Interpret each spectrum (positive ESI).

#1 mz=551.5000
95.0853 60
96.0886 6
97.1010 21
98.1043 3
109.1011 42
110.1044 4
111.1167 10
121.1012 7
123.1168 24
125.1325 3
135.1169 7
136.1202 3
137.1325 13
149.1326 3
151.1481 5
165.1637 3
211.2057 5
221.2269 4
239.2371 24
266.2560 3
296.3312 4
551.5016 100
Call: Best ion formula, uncertain: C35H67O4+. A better scan would help confirm this. (p = 0.80). It comes off at 70.5 min.
Assigned peaks: 95.0853 = C7H11+; 97.1010 = C7H13+; 109.1011 = C8H13+; 111.1167 = C8H15+; 121.1012 = C9H13+; 123.1168 = C9H15+; 125.1325 = C9H17+; 135.1169 = C10H15+; 137.1325 = C10H17+; 149.1326 = C11H17+; 151.1481 = C11H19+; 165.1637 = C12H21+; 211.2057 = C14H27O+; 221.2269 = C16H29+; 239.2371 = C16H31O+; 551.5016 = precursor

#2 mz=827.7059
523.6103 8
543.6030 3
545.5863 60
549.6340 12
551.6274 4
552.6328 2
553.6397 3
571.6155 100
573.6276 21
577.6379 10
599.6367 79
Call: Composition C51H96NaO6+; not identified further. A better scan would help confirm this. It comes off at 70.5 min.

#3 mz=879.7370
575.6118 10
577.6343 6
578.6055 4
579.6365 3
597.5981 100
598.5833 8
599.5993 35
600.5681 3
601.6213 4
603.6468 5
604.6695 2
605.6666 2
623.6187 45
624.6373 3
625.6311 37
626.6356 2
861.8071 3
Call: Ion C55H100NaO6+, likely [M+Na]+ of C55H100O6; structure open. Class: Glycerolipids. A better scan would help confirm this. (p = 0.92). It comes off at 70.6 min.
Assigned peaks: 575.6118 = C40H79O+; 597.5981 = C42H77O+; 599.5993 = C38H79O4+; 603.6468 = C42H83O+; 625.6311 = C44H81O+

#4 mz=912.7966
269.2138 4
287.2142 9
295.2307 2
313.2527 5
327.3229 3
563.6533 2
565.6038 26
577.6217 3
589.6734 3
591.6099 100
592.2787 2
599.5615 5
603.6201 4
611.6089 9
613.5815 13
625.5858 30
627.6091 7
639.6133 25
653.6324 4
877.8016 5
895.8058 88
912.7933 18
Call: Best ion formula, uncertain: C58H106NO6+. A better scan would help confirm this. It comes off at 70.8 min.

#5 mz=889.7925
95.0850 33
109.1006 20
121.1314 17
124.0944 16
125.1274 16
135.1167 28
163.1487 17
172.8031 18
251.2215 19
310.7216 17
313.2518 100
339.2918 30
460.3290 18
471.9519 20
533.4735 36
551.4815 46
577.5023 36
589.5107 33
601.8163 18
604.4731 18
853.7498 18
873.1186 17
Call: Fragments with one fitting formula: 163.1487 C12H19+, 135.1167 C10H15+, 109.1006 C8H13+, 95.0850 C7H11+. It comes off at 70.5 min.

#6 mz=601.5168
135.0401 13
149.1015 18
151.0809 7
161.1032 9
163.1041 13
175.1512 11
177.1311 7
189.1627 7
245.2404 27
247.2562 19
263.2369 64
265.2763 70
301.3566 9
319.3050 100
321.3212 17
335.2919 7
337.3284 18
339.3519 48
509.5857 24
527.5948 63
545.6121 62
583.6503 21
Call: Best ion formula, uncertain: C39H69O4+. Some main peaks are unassigned, so the spectrum may be mixed. It comes off at 70.7 min.

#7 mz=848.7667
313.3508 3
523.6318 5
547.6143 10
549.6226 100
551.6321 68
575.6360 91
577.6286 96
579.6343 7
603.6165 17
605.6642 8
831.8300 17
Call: Best ion formula, uncertain: C53H102NO6+. A better scan would help confirm this. (p = 0.77). It comes off at 70.9 min.
Assigned peaks: 577.6286 = C40H81O+

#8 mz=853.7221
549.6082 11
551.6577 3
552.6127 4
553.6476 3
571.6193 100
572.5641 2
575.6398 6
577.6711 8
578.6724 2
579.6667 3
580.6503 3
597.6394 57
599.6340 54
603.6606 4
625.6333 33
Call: Composition C53H98NaO6+; not identified further. A better scan would help confirm this. It comes off at 70.5 min.

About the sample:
Species: Homo sapiens
Mass spectrometer: LTQ Orbitrap Velos
Method: lipidomics, positive mode
Material: Calu-3 2B4 cells
Treatment: MERS-CoV delta35 mutant infection
Time: 18 hours
Dataset: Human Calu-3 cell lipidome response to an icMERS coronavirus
